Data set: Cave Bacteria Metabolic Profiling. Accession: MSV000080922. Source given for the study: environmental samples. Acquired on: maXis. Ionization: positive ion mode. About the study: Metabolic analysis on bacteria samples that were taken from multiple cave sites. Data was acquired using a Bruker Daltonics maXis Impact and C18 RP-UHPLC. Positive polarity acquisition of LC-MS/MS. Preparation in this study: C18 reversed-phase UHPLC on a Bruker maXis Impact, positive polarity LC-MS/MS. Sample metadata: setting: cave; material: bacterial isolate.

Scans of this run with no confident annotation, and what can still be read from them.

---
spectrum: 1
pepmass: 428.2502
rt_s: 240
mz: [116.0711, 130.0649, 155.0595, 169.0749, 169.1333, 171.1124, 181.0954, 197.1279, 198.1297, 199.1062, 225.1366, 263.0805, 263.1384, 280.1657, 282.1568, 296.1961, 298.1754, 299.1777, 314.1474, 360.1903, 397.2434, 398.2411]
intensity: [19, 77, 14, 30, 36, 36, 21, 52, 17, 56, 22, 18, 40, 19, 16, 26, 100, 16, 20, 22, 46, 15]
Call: Mass differences fit CH2O to 398.2411, C5H8 to 360.1903. Fragments with one fitting formula: 116.0711 C5H10NO2+. Formula: undetermined. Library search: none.

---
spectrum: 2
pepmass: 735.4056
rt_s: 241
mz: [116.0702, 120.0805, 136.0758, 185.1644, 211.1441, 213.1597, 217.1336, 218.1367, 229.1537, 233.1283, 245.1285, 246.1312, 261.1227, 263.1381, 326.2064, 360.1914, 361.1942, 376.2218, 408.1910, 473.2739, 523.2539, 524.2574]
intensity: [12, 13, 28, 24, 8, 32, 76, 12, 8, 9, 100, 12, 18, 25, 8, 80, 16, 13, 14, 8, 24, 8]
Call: [M+H]+ of C39H54N6O8; a weak lead is CC(C)CC(N)C(=O)NC(C(=O)NC(Cc1ccc(O)cc1)C(=O)N1CCCC1C(=O)NC(Cc1ccccc1)C(=O)N1CCCC1C(=O)O)C(C)C or something close to it. Likely class: Polypeptides.
Assigned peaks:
245.1285 C14H17N2O2+
233.1283 C13H17N2O2+
229.1537 C11H21N2O3+
217.1336 C13H17N2O+
213.1597 C11H21N2O2+
211.1441 C11H19N2O2+
185.1644 C10H21N2O+
136.0758 C8H10NO+
120.0805 C8H10N+
116.0702 C5H10NO2+
Candidates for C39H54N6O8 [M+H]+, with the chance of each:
0.38 CC(C)CC(N)C(=O)NC(C(=O)NC(Cc1ccc(O)cc1)C(=O)N1CCCC1C(=O)NC(Cc1ccccc1)C(=O)N1CCCC1C(=O)O)C(C)C
0.03 CCC(C)C(NC(=O)C(N)C(C)C)C(=O)NC(Cc1ccc(O)cc1)C(=O)N1CCCC1C(=O)NC(Cc1ccccc1)C(=O)N1CCCC1C(=O)O (in silico)
0.59 not listed

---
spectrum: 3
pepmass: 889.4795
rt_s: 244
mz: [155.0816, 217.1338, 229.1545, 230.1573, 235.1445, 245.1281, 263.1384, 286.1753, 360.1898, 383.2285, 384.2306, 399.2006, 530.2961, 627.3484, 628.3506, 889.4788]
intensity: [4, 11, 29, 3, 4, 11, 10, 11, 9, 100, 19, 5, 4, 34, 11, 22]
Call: [M+H]+ of C46H64N8O10; a weak lead is CCC(C)C(NC(=O)C1CCCN1C(=O)CNC(=O)C1CCCN1C(=O)C(Cc1ccccc1)NC(=O)C1CCCN1C(=O)C(Cc1ccc(O)cc1)NC(=O)C(N)C(C)C)C(=O)O or something close to it. Likely class: Carboxylic acids and derivatives.
Assigned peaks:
889.4788 C46H65N8O10+ (precursor)
217.1338 C13H17N2O+
Candidates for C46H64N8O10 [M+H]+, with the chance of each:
0.38 CCC(C)C(NC(=O)C1CCCN1C(=O)CNC(=O)C1CCCN1C(=O)C(Cc1ccccc1)NC(=O)C1CCCN1C(=O)C(Cc1ccc(O)cc1)NC(=O)C(N)C(C)C)C(=O)O
0.62 not listed

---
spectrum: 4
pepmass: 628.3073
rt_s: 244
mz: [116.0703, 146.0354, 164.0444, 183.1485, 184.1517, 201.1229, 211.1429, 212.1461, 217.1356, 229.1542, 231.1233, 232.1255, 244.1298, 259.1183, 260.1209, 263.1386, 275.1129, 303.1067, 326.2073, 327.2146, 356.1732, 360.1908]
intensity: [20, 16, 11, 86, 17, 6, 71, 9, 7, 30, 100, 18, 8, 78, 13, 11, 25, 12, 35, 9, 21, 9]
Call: Likely formula C30H41N7O8 ([M+H]+, ion C30H42N7O8+).
Assigned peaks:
263.1386 C14H19N2O3+
229.1542 C11H21N2O3+
217.1356 C13H17N2O+
201.1229 C9H17N2O3+
183.1485 C10H19N2O+
164.0444 C7H6N3O2+
146.0354 C7H4N3O+
116.0703 C5H10NO2+

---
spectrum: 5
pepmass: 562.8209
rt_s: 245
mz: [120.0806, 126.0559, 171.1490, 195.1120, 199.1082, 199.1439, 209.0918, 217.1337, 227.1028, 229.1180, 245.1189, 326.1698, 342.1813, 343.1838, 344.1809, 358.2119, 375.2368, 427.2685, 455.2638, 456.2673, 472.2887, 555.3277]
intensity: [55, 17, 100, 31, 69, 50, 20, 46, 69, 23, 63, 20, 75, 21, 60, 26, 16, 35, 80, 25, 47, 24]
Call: Formula: undetermined. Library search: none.

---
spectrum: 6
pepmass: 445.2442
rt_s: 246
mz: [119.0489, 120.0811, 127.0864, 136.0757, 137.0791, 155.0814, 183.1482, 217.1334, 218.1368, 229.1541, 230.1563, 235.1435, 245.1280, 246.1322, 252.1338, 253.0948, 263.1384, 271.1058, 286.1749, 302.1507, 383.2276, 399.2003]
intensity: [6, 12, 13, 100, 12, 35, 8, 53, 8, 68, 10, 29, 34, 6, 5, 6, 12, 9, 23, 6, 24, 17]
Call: Mass differences fit C2H6O to 399.2003. Candidate ion formulas, none certain: C23H33N4O5+ (100% of fragment height). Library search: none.

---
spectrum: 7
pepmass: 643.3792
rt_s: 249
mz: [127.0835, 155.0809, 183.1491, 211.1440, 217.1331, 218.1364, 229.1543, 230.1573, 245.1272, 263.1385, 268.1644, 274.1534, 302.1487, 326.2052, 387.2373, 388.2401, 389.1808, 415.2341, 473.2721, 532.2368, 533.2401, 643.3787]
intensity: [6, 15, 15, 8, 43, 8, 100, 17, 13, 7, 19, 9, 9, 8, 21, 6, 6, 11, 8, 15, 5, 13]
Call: Likely formula C33H50N6O7 ([M+H]+, ion C33H51N6O7+). Likely class: Polypeptides.
Assigned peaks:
643.3787 C33H51N6O7+ (precursor)
263.1385 C14H19N2O3+
229.1543 C11H21N2O3+
217.1331 C13H17N2O+
211.1440 C11H19N2O2+
183.1491 C10H19N2O+
155.0809 C7H11N2O2+

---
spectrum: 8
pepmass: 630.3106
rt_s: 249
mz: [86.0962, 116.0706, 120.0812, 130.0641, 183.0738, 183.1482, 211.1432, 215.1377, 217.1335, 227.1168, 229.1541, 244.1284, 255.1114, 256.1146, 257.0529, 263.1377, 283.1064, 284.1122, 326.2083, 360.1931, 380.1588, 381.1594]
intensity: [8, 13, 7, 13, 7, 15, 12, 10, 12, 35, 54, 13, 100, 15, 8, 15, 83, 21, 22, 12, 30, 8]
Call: Likely formula C31H43N5O9 ([M+H]+, ion C31H44N5O9+). A better scan would help confirm this.
Assigned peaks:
244.1284 C10H18N3O4+
229.1541 C11H21N2O3+
227.1168 C14H15N2O+
217.1335 C13H17N2O+
211.1432 C11H19N2O2+
183.1482 C10H19N2O+
130.0641 C9H8N+
120.0812 C8H10N+
116.0706 C5H10NO2+
86.0962 C5H12N+

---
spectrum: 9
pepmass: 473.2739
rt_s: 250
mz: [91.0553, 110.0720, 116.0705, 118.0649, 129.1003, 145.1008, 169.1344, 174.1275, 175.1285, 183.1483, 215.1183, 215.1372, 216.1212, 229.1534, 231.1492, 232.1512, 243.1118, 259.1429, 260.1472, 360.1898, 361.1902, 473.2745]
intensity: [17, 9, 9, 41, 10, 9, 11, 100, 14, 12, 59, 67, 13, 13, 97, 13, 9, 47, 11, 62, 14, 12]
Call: Tentative composition C25H37N4O5+.
Assigned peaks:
473.2745 C25H37N4O5+ (precursor)
360.1898 C19H26N3O4+
231.1492 C14H19N2O+
229.1534 C11H21N2O3+
215.1372 C10H19N2O3+
215.1183 C13H15N2O+
183.1483 C10H19N2O+
174.1275 C12H16N+
169.1344 C9H17N2O+
145.1008 C11H13+
118.0649 C8H8N+
116.0705 C5H10NO2+
110.0720 C5H8N3+
91.0553 C7H7+

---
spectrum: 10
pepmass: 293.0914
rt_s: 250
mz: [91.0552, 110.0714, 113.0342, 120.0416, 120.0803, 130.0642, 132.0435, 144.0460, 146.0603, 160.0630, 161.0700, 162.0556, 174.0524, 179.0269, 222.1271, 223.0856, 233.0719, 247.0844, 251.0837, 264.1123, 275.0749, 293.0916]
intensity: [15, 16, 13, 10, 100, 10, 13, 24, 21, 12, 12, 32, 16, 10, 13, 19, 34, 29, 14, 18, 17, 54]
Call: Likely formula C17H12N2O3 ([M+H]+, ion C17H13N2O3+). A better scan would help confirm this.
Assigned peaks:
293.0916 C17H13N2O3+ (precursor)
251.0837 C15H11N2O2+ loss of C2H2O
247.0844 C16H11N2O+ loss of CH2O2
233.0719 C15H9N2O+ loss of C2H4O2
223.0856 C14H11N2O+ loss of C3H2O2
162.0556 C9H8NO2+
161.0700 C9H9N2O+
146.0603 C9H8NO+
144.0460 C9H6NO+
132.0435 C8H6NO+
130.0642 C9H8N+
113.0342 C4H5N2O2+
91.0552 C7H7+
Candidates, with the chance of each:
0.15 O=C1CC2(O)c3ccccc3N3C(=O)c4ccccc4N1C32 as [M+H]+
0.06 2-[(2,5-dioxo-1-phenylpyrrolidin-3-yl)amino]benzoic acid, O=C(O)c1ccccc1NC1CC(=O)N(c2ccccc2)C1=O as [M+H-H2O]+
0.03 3-(1,2-benzoxazol-3-yl)-1-phenylpyrrolidine-2,5-dione, O=C1CC(c2noc3ccccc23)C(=O)N1c1ccccc1 as [M+H]+
0.76 not listed

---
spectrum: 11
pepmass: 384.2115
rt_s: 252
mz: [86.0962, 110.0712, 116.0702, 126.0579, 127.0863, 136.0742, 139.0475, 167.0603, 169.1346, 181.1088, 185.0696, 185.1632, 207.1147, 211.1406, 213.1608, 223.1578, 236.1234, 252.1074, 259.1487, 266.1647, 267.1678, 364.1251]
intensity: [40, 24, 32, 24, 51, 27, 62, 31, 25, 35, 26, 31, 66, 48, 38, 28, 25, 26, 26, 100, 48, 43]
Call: Fragments with one fitting formula: 116.0702 C5H10NO2+, 86.0962 C5H12N+. Formula: undetermined. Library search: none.

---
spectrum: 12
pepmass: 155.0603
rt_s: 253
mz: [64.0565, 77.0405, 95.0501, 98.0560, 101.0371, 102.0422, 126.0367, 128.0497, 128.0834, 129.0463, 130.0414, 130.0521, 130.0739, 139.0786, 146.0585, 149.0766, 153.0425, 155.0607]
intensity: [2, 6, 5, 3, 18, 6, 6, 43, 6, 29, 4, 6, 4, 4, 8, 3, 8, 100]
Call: Likely formula C10H6N2 ([M+H]+, ion C10H7N2+). A better scan would help confirm this.
Assigned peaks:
155.0607 C10H7N2+ (precursor)
129.0463 C8H5N2+ loss of C2H2
128.0497 C9H6N+ loss of HCN
101.0371 C8H5+ loss of C2H2N2
77.0405 C6H5+ loss of C4H2N2
Candidates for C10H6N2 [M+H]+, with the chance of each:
0.11 3,6-diazatricyclo[6.2.2.02,7]dodeca-1,3,5,7,9,11-hexaene, c1cnc2c3ccc(cc3)c2n1
0.89 not listed

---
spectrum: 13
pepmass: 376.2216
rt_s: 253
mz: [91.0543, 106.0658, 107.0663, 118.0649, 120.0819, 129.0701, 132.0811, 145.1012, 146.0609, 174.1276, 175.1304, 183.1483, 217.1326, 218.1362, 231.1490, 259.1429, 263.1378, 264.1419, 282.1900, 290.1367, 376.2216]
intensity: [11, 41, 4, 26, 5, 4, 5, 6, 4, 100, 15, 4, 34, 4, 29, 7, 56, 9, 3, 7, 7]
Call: Tentative composition C20H30N3O4+. Likely class: Carboxylic acids and derivatives. A better scan would help confirm this.
Assigned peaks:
376.2216 C20H30N3O4+ (precursor)
290.1367 C16H20NO4+ loss of C4H10N2
263.1378 C14H19N2O3+
259.1429 C15H19N2O2+
231.1490 C14H19N2O+
217.1326 C13H17N2O+
183.1483 C10H19N2O+
174.1276 C12H16N+
145.1012 C11H13+
132.0811 C9H10N+
120.0819 C8H10N+
118.0649 C8H8N+
106.0658 C7H8N+
91.0543 C7H7+

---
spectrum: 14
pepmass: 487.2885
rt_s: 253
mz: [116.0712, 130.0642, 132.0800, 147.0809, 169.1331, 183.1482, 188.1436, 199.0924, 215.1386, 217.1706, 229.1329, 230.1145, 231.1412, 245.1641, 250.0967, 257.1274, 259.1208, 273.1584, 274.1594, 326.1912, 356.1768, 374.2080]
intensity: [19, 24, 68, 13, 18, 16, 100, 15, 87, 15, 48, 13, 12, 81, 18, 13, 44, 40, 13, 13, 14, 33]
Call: Likely formula C26H38N4O5 ([M+H]+, ion C26H39N4O5+).
Assigned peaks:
356.1768 C23H22N3O+
326.1912 C24H24N+
250.0967 C15H12N3O+
245.1641 C15H21N2O+
230.1145 C9H16N3O4+
229.1329 C14H17N2O+
217.1706 C14H21N2+
215.1386 C10H19N2O3+
188.1436 C13H18N+
183.1482 C10H19N2O+
169.1331 C9H17N2O+
147.0809 C10H11O+
132.0800 C9H10N+
130.0642 C9H8N+
116.0712 C5H10NO2+

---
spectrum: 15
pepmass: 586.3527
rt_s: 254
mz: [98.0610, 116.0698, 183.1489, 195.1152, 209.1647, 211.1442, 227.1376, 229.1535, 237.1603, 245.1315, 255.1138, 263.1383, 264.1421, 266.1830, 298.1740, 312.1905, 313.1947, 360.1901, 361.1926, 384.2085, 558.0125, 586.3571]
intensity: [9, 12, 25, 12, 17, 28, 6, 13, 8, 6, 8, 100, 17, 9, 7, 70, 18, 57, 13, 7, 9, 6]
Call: Likely formula C31H47N5O6 ([M+H]+, ion C31H48N5O6+). A better scan would help confirm this.
Assigned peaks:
586.3571 C31H48N5O6+ (precursor)
266.1830 C9H24N5O4+
255.1138 C15H15N2O2+
237.1603 C13H21N2O2+
229.1535 C11H21N2O3+
211.1442 C11H19N2O2+
209.1647 C12H21N2O+
183.1489 C10H19N2O+
116.0698 C5H10NO2+
98.0610 C5H8NO+

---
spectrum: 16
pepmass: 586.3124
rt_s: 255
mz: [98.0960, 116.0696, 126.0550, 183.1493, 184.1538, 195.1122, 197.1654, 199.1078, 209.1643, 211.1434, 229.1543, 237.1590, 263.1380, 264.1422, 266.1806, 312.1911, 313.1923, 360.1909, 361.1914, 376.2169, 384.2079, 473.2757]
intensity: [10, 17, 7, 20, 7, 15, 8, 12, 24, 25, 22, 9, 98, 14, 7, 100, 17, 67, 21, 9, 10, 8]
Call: Tentative composition C26H44N5O10+. A better scan would help confirm this.
Assigned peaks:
384.2079 C13H30N5O8+
376.2169 C15H30N5O6+
266.1806 C9H24N5O4+
237.1590 C13H21N2O2+
229.1543 C11H21N2O3+
211.1434 C11H19N2O2+
209.1643 C12H21N2O+
199.1078 C9H15N2O3+
197.1654 C11H21N2O+
195.1122 C10H15N2O2+
183.1493 C10H19N2O+
126.0550 C6H8NO2+
116.0696 C5H10NO2+
98.0960 C6H12N+

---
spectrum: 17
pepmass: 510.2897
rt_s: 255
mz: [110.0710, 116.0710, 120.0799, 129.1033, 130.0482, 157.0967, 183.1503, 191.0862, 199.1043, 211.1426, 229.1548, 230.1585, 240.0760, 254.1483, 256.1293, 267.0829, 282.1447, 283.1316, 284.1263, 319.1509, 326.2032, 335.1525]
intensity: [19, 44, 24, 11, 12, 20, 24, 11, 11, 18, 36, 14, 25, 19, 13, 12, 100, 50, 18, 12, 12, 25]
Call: Fragments with one fitting formula: 116.0710 C5H10NO2+. Formula: undetermined. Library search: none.

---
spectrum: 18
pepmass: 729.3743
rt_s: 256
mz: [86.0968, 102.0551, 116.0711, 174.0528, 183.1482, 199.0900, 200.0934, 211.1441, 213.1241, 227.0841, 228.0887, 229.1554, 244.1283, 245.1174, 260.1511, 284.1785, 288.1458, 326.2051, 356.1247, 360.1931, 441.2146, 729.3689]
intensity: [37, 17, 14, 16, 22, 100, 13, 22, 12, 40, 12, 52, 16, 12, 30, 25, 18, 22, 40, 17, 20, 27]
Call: Fragments with one fitting formula: 116.0711 C5H10NO2+, 102.0551 C4H8NO2+, 86.0968 C5H12N+. Formula: undetermined. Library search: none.

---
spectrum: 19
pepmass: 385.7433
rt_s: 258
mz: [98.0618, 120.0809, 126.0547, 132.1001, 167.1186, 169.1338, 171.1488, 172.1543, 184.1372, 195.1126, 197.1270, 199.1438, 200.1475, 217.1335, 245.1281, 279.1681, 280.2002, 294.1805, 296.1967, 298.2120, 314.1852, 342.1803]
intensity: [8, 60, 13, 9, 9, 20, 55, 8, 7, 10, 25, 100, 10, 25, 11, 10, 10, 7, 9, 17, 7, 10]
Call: Fragments with one fitting formula: 98.0618 C5H8NO+. Formula: undetermined. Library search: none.

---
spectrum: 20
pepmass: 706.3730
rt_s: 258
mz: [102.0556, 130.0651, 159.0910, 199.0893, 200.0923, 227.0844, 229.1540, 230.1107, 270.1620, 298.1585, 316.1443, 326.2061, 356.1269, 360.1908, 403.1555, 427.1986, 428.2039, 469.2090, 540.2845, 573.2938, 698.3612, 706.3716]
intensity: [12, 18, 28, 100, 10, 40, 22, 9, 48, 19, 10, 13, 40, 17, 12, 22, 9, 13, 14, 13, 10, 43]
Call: Fragments with one fitting formula: 102.0556 C4H8NO2+. Formula: undetermined. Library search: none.

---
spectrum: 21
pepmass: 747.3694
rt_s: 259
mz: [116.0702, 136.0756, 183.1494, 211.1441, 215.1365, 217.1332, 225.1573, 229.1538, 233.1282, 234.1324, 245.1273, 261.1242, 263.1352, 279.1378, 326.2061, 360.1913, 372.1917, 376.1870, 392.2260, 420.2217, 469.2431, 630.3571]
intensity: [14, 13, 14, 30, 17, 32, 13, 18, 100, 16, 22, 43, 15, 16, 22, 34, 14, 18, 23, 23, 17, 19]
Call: Likely formula C39H50N6O9 ([M+H]+, ion C39H51N6O9+). Likely class: Polypeptides. A better scan would help confirm this.
Assigned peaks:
263.1352 C9H19N4O5+
261.1242 C14H17N2O3+
233.1282 C13H17N2O2+
229.1538 C11H21N2O3+
217.1332 C13H17N2O+
211.1441 C11H19N2O2+
183.1494 C10H19N2O+
136.0756 C8H10NO+
116.0702 C5H10NO2+

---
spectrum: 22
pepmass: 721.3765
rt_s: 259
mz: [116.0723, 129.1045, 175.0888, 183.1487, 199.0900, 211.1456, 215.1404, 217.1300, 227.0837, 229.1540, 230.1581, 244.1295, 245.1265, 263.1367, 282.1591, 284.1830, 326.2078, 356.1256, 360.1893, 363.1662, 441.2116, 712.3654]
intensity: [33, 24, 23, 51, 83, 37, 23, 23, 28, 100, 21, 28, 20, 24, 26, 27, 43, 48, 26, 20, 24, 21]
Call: Fragments with one fitting formula: 116.0723 C5H10NO2+. Formula: undetermined. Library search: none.
